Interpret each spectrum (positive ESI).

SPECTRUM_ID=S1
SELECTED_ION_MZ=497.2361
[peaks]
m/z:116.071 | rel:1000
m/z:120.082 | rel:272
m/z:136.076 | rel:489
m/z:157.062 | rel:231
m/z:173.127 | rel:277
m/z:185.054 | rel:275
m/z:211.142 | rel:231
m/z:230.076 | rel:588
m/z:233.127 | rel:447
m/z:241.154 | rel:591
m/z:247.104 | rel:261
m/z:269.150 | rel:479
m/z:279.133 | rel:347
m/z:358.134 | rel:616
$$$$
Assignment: Neutral losses: C12H20O10 to 173.127. Small ions: 116.071 C5H10NO2+. tR 4.8 min.

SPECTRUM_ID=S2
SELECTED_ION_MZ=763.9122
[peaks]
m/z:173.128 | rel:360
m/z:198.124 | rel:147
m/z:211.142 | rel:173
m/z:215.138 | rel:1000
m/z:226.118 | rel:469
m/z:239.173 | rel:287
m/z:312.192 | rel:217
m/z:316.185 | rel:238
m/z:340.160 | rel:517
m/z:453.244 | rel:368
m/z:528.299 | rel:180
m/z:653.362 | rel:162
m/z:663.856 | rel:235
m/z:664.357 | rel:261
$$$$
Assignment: No confident match or formula. tR 4.9 min.

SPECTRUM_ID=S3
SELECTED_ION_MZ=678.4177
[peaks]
m/z:112.113 | rel:60 | annotation:C7H14N+
m/z:147.077 | rel:96 | annotation:C5H11N2O3+
m/z:169.133 | rel:136 | annotation:C9H17N2O+
m/z:197.128 | rel:66 | annotation:C10H17N2O2+
m/z:211.180 | rel:341 | annotation:C12H23N2O+
m/z:212.183 | rel:52
m/z:227.102 | rel:54
m/z:239.175 | rel:561
m/z:240.178 | rel:78
m/z:244.129 | rel:1000
m/z:245.131 | rel:152
m/z:336.227 | rel:214
m/z:435.294 | rel:107
m/z:440.250 | rel:111
$$$$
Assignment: Tentative composition C33H56N7O8+. Estimated probability 0.56. tR 4.9 min.

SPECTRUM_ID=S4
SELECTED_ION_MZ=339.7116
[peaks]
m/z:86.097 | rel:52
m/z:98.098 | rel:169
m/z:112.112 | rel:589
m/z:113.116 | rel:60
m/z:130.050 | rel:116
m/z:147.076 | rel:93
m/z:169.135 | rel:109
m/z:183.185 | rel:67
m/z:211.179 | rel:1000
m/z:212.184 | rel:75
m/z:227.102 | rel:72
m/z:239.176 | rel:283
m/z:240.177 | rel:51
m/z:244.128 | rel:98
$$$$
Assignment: Small ions: 112.112 C7H14N+, 98.098 C6H12N+, 86.097 C5H12N+. tR 4.9 min.

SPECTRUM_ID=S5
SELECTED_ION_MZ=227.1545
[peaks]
m/z:55.938 | rel:23
m/z:84.047 | rel:24
m/z:86.095 | rel:20
m/z:93.071 | rel:22
m/z:107.061 | rel:62 | annotation:C6H7N2+ (C9H12 lost)
m/z:119.071 | rel:21
m/z:154.035 | rel:20
m/z:166.064 | rel:38
m/z:181.073 | rel:22
m/z:183.091 | rel:136 | annotation:C12H11N2+ (C3H8 lost)
m/z:184.100 | rel:1000
m/z:185.101 | rel:189
m/z:198.113 | rel:22
m/z:211.121 | rel:34
$$$$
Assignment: Likely N-Isopropyl-N-phenyl-p-phenylenediamine, CC(C)Nc1ccc(Nc2ccccc2)cc1 (C15H18N2, [M+H]+). Likely class: Organonitrogen compounds. Estimated probability 0.88. tR 4.9 min.
Candidates for C15H18N2 [M+H]+, with the chance of each: N-Isopropyl-N-phenyl-p-phenylenediamine, CC(C)Nc1ccc(Nc2ccccc2)cc1 88% | 4-N-phenyl-4-N-propan-2-ylbenzene-1,4-diamine, CC(C)N(c1ccccc1)c1ccc(N)cc1 4% | none of these 8%

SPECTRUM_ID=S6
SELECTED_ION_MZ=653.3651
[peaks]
m/z:96.082 | rel:158 | annotation:C6H10N+
m/z:146.096 | rel:355 | annotation:C10H12N+
m/z:229.155 | rel:238 | annotation:C11H21N2O3+
m/z:243.149 | rel:1000 | annotation:C15H19N2O+
m/z:244.128 | rel:326
m/z:244.150 | rel:171
m/z:271.142 | rel:449 | annotation:C11H19N4O4+
m/z:286.176 | rel:132
m/z:344.180 | rel:139
m/z:360.190 | rel:138
m/z:383.230 | rel:148
m/z:425.216 | rel:126
m/z:556.309 | rel:193
m/z:653.365 | rel:496 | annotation:precursor
$$$$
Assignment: Tentative composition C34H49N6O7+. Estimated probability 0.57. tR 4.9 min.

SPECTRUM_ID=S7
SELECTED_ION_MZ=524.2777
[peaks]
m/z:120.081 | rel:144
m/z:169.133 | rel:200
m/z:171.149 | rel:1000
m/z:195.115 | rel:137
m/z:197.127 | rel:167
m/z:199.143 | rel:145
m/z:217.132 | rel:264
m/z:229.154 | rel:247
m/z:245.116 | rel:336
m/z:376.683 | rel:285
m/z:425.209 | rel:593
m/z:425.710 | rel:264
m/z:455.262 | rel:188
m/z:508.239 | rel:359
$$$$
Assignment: No annotation. tR 5.0 min.

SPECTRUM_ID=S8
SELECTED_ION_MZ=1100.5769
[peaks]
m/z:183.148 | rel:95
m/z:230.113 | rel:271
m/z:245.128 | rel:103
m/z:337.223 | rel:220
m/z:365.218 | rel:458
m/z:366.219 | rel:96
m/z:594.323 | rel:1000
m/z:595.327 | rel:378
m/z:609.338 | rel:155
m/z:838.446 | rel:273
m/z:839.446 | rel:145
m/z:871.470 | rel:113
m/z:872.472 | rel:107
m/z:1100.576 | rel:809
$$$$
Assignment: Composition C55H78N11O13+; not identified further. Likely class: Carboxylic acids and derivatives. Estimated probability 0.98. tR 5.0 min.

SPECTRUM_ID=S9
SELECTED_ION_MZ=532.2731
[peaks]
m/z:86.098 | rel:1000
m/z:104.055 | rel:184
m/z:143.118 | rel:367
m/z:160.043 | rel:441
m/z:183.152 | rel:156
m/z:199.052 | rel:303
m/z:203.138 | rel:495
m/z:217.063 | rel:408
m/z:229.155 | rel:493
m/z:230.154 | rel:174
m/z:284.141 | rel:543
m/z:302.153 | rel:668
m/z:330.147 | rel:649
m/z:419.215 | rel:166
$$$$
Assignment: Small ions: 86.098 C5H12N+. Often a marker: 86.098 (leucine or isoleucine immonium); isomers are possible. tR 5.0 min.

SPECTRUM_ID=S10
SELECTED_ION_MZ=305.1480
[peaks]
m/z:103.053 | rel:275
m/z:130.066 | rel:810 | annotation:C9H8N+ (C7H13NO4 lost)
m/z:131.072 | rel:287
m/z:132.045 | rel:1000 | annotation:C8H6NO+ (C8H15NO3 lost)
m/z:146.061 | rel:335 | annotation:C9H8NO+ (C7H13NO3 lost)
m/z:156.082 | rel:395 | annotation:C11H10N+ (C5H11NO4 lost)
m/z:157.075 | rel:629 | annotation:C10H9N2+ (C6H12O4 lost)
m/z:158.060 | rel:950 | annotation:C10H8NO+ (C6H13NO3 lost)
m/z:158.082 | rel:227 | annotation:C7H12NO3+ (C9H9NO lost)
m/z:174.056 | rel:248 | annotation:C10H8NO2+ (C6H13NO2 lost)
m/z:185.073 | rel:313 | annotation:C11H9N2O+ (C5H12O3 lost)
m/z:186.124 | rel:227
m/z:198.128 | rel:444 | annotation:C14H16N+ (C2H5NO4 lost)
m/z:219.076 | rel:378 | annotation:C11H11N2O3+ (C5H10O lost)
$$$$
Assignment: Ion C16H21N2O4+, likely [M+H]+ of C16H20N2O4; structure open. Estimated probability 0.86. tR 5.0 min.

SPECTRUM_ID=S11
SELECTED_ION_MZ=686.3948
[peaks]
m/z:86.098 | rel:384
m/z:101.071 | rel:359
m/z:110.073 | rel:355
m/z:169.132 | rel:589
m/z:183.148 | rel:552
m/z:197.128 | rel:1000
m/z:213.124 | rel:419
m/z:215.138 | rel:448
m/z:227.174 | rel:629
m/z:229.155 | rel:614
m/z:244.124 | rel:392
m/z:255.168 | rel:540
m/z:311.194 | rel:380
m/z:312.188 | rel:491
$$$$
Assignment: Small ions: 101.071 C4H9N2O+, 86.098 C5H12N+. Often a marker: 86.098 (leucine or isoleucine immonium); isomers are possible. tR 5.0 min.

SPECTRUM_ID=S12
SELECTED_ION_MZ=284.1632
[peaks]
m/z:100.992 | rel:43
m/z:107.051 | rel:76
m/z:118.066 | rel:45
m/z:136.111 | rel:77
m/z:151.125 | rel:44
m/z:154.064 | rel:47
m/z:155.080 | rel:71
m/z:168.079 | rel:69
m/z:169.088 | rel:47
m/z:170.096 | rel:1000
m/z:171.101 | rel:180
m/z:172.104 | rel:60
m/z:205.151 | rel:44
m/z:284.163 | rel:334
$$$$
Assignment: Ranked ion formulas (unconfirmed): C11H27NO5P+ 0.19. tR 5.0 min.

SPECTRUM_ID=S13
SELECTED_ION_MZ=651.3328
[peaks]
m/z:167.083 | rel:183 | annotation:C8H11N2O2+
m/z:184.107 | rel:134
m/z:195.077 | rel:163 | annotation:C9H11N2O3+
m/z:212.102 | rel:451
m/z:229.154 | rel:1000 | annotation:C11H21N2O3+
m/z:230.156 | rel:217
m/z:309.144 | rel:195
m/z:440.248 | rel:194
m/z:462.214 | rel:184
m/z:462.721 | rel:95
m/z:546.265 | rel:139
m/z:546.763 | rel:126
m/z:547.271 | rel:97
m/z:590.768 | rel:90
$$$$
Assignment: Ion C30H47N6O10+, likely [M+H]+ of C30H46N6O10; structure open. This scan alone may not settle the call. Estimated probability 0.88. tR 5.1 min.

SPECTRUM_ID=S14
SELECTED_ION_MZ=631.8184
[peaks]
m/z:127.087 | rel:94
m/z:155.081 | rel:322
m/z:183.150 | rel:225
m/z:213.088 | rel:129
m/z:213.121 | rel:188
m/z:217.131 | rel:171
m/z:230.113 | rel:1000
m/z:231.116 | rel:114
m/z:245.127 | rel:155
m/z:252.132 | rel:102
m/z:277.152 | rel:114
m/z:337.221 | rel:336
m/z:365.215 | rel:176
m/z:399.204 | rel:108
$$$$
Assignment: No confident match or formula. tR 5.1 min.

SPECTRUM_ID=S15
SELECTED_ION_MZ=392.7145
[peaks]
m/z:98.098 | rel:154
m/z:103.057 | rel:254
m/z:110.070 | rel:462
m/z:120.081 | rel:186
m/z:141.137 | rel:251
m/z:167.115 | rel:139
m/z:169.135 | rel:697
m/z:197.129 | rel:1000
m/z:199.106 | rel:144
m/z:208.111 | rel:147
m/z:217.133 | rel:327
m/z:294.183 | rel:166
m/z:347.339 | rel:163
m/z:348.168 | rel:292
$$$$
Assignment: Small ions: 141.137 C8H17N2+, 98.098 C6H12N+. tR 5.1 min.

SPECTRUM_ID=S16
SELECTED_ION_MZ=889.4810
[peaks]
m/z:155.082 | rel:47 | annotation:C7H11N2O2+
m/z:217.133 | rel:101
m/z:229.154 | rel:277
m/z:235.143 | rel:50
m/z:245.127 | rel:107
m/z:263.138 | rel:93
m/z:286.176 | rel:146
m/z:360.190 | rel:80
m/z:383.228 | rel:1000
m/z:384.230 | rel:251
m/z:399.198 | rel:78
m/z:627.349 | rel:323
m/z:628.351 | rel:114
m/z:889.480 | rel:238 | annotation:precursor
$$$$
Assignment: [M+H]+ of C46H64N8O10; a weak lead is CCC(C)C(NC(=O)C1CCCN1C(=O)CNC(=O)C1CCCN1C(=O)C(Cc1ccccc1)NC(=O)C1CCCN1C(=O)C(Cc1ccc(O)cc1)NC(=O)C(N)C(C)C)C(=O)O or something close to it. Likely class: Carboxylic acids and derivatives. Estimated probability 0.51. tR 5.1 min.
Candidates for C46H64N8O10 [M+H]+, with the chance of each: CCC(C)C(NC(=O)C1CCCN1C(=O)CNC(=O)C1CCCN1C(=O)C(Cc1ccccc1)NC(=O)C1CCCN1C(=O)C(Cc1ccc(O)cc1)NC(=O)C(N)C(C)C)C(=O)O 38% | none of these 62%

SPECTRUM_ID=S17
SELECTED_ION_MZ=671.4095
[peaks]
m/z:120.081 | rel:186 | annotation:C8H10N+
m/z:195.111 | rel:82
m/z:215.137 | rel:88
m/z:217.132 | rel:113
m/z:229.155 | rel:106 | annotation:C11H21N2O3+
m/z:245.130 | rel:167 | annotation:C14H17N2O2+
m/z:263.137 | rel:147
m/z:279.171 | rel:118 | annotation:C15H23N2O3+
m/z:342.178 | rel:141
m/z:360.190 | rel:154
m/z:376.221 | rel:379
m/z:473.275 | rel:1000
m/z:474.278 | rel:385
m/z:541.272 | rel:81 | annotation:C28H37N4O7+ (C7H18N2 lost)
$$$$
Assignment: [M+H]+ of C35H54N6O7; a weak lead is CC(C)CC(NC(=O)C(Cc1ccccc1)NC(=O)C1CCCN1C(=O)C1CCCN1C(=O)C(NC(=O)C(N)C(C)C)C(C)C)C(=O)O or something close to it. Likely class: Polypeptides. This scan alone may not settle the call. Estimated probability 0.53. tR 5.2 min.
Candidates for C35H54N6O7 [M+H]+, with the chance of each: CC(C)CC(NC(=O)C(Cc1ccccc1)NC(=O)C1CCCN1C(=O)C1CCCN1C(=O)C(NC(=O)C(N)C(C)C)C(C)C)C(=O)O 53% | CCC(C)C(NC(=O)C(Cc1ccccc1)NC(=O)C1CCCN1C(=O)C1CCCN1C(=O)C(NC(=O)C(N)C(C)C)C(C)C)C(=O)O (in silico) 4% | none of these 43%

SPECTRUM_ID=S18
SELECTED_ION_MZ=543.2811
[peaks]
m/z:104.053 | rel:125 | annotation:C4H10NS+
m/z:120.081 | rel:63 | annotation:C8H10N+
m/z:124.112 | rel:90 | annotation:C8H14N+
m/z:155.080 | rel:84
m/z:156.101 | rel:406
m/z:157.107 | rel:102
m/z:172.113 | rel:169 | annotation:C12H14N+
m/z:229.154 | rel:1000 | annotation:C11H21N2O3+
m/z:230.156 | rel:202
m/z:239.140 | rel:167 | annotation:C12H19N2O3+
m/z:263.133 | rel:70
m/z:269.126 | rel:80
m/z:287.140 | rel:502
m/z:288.144 | rel:116
$$$$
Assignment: Tentative composition C25H43N4O7S+. Estimated probability 0.71. tR 5.2 min.

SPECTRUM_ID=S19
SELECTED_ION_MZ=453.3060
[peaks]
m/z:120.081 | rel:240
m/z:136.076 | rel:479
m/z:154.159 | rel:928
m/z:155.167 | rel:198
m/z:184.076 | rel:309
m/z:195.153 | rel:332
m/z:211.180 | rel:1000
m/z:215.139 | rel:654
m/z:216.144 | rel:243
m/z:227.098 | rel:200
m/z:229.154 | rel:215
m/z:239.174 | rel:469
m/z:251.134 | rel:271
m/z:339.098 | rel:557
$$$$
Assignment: Small ions: 154.159 C10H20N+. tR 5.2 min.

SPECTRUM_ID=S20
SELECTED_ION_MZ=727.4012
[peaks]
m/z:112.111 | rel:130 | annotation:C7H14N+
m/z:140.143 | rel:136 | annotation:C9H18N+
m/z:211.181 | rel:498 | annotation:C12H23N2O+
m/z:217.133 | rel:370
m/z:229.156 | rel:174 | annotation:C11H21N2O3+
m/z:239.175 | rel:720 | annotation:C13H23N2O2+
m/z:240.176 | rel:146
m/z:245.113 | rel:1000
m/z:336.227 | rel:132
m/z:483.297 | rel:244
m/z:484.296 | rel:168
m/z:489.232 | rel:222
m/z:490.236 | rel:112
m/z:727.399 | rel:132 | annotation:precursor
$$$$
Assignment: Tentative composition C37H55N6O9+. Estimated probability 0.64. tR 5.3 min.

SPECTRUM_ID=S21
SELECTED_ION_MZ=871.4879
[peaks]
m/z:141.103 | rel:181 | annotation:C7H13N2O+
m/z:169.097 | rel:312
m/z:186.088 | rel:194 | annotation:C7H12N3O3+
m/z:204.097 | rel:167
m/z:240.133 | rel:276
m/z:270.145 | rel:237
m/z:288.154 | rel:177
m/z:354.176 | rel:163
m/z:426.198 | rel:235
m/z:443.223 | rel:1000
m/z:541.296 | rel:158
m/z:544.271 | rel:259
m/z:654.377 | rel:294
m/z:785.468 | rel:175
$$$$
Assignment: Tentative composition C43H67N8O11+. This scan alone may not settle the call. Estimated probability 0.61. tR 5.3 min.

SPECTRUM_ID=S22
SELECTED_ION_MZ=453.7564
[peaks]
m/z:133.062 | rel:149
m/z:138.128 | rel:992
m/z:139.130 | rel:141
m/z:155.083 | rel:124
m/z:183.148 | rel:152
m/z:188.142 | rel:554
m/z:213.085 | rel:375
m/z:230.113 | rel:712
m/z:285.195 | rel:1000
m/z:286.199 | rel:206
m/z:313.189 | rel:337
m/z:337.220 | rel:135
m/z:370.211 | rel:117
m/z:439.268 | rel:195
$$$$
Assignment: No annotation. tR 5.3 min.

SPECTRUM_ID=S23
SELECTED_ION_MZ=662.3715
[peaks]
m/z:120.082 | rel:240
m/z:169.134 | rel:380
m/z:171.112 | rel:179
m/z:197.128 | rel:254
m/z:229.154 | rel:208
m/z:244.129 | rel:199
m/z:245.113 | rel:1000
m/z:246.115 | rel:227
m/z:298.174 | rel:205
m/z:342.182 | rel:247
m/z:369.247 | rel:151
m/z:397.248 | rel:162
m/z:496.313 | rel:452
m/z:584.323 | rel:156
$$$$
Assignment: Neutral losses: C6H6 to 584.323. tR 5.3 min.

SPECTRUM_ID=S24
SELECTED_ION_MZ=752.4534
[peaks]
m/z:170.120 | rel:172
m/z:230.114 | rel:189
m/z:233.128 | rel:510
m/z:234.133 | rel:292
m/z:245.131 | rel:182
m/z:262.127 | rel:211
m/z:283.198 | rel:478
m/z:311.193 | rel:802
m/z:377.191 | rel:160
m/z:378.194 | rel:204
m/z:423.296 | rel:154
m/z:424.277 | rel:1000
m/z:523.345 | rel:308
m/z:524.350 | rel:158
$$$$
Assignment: Unknown. tR 5.4 min.

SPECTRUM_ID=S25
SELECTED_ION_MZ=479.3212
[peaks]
m/z:116.070 | rel:260 | annotation:C5H10NO2+
m/z:124.111 | rel:156 | annotation:C8H14N+
m/z:140.144 | rel:544 | annotation:C9H18N+
m/z:141.146 | rel:215
m/z:180.175 | rel:356 | annotation:C12H22N+
m/z:213.123 | rel:1000 | annotation:C10H17N2O3+
m/z:214.126 | rel:142
m/z:215.139 | rel:220 | annotation:C10H19N2O3+
m/z:221.165 | rel:299 | annotation:C13H21N2O+
m/z:237.196 | rel:468 | annotation:C14H25N2O+
m/z:239.211 | rel:468 | annotation:C14H27N2O+
m/z:240.215 | rel:107
m/z:265.187 | rel:224 | annotation:C10H25N4O4+
m/z:366.239 | rel:283 | annotation:C19H32N3O4+ (C6H11NO lost)
$$$$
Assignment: Ion C25H43N4O5+, likely [M+H]+ of C25H42N4O5; structure open. Estimated probability 0.80. tR 5.4 min.

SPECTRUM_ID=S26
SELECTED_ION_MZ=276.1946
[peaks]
m/z:97.067 | rel:165 | annotation:C6H9O+ (C11H17NO lost)
m/z:97.102 | rel:120 | annotation:C7H13+ (C10H13NO2 lost)
m/z:119.085 | rel:105 | annotation:C9H11+ (C8H15NO2 lost)
m/z:121.084 | rel:116
m/z:132.082 | rel:143 | annotation:C9H10N+ (C8H16O2 lost)
m/z:146.095 | rel:141
m/z:162.127 | rel:1000 | annotation:C11H16N+ (C6H10O2 lost)
m/z:164.143 | rel:617 | annotation:C11H18N+ (C6H8O2 lost)
m/z:165.149 | rel:150
m/z:170.118 | rel:134 | annotation:C9H16NO2+ (C8H10 lost)
m/z:173.951 | rel:102
m/z:180.071 | rel:102
m/z:220.131 | rel:116
m/z:276.194 | rel:742 | annotation:precursor
$$$$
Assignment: Tentative composition C17H26NO2+. Estimated probability 0.69. tR 5.4 min.

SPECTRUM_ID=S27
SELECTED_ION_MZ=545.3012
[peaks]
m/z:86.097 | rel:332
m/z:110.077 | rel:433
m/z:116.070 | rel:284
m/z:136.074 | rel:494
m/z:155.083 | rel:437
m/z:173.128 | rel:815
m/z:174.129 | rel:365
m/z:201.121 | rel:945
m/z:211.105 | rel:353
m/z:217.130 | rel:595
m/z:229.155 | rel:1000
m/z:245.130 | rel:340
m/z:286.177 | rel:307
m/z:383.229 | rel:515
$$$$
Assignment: Small ions: 116.070 C5H10NO2+, 86.097 C5H12N+. Often a marker: 86.097 (leucine or isoleucine immonium); isomers are possible. tR 5.4 min.

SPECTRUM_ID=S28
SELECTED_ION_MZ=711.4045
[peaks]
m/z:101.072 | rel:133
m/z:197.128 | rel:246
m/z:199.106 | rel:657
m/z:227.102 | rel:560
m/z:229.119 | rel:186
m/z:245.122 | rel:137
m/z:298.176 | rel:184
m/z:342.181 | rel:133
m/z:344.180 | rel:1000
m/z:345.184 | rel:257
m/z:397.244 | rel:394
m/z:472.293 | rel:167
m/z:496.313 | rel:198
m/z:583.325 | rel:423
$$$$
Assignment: Small ions: 101.072 C4H9N2O+. tR 5.4 min.

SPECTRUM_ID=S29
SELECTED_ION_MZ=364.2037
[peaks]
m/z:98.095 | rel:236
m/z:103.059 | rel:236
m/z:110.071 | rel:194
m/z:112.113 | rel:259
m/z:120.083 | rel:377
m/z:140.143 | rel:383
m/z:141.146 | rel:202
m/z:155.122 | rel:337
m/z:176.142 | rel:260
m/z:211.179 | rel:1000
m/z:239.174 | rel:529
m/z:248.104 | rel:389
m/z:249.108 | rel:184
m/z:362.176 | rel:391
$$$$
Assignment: Small ions: 140.143 C9H18N+, 112.113 C7H14N+, 98.095 C6H12N+. tR 5.5 min.

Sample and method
Acquired on: maxis
Study design: Untargeted metabolomics of two growth media, cation-adjusted Mueller-Hinton broth and RPMI, each with or without Staphylococcus aureus. The design compares culture against medium-only controls in each medium.
Preparation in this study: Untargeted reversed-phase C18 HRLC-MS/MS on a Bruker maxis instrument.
Sample metadata: medium: RPMI; run type: medium control
Title: UCSD U01 iARM Preliminary Metabolomics Untargeted RP-C18
Keywords: UCSD U01
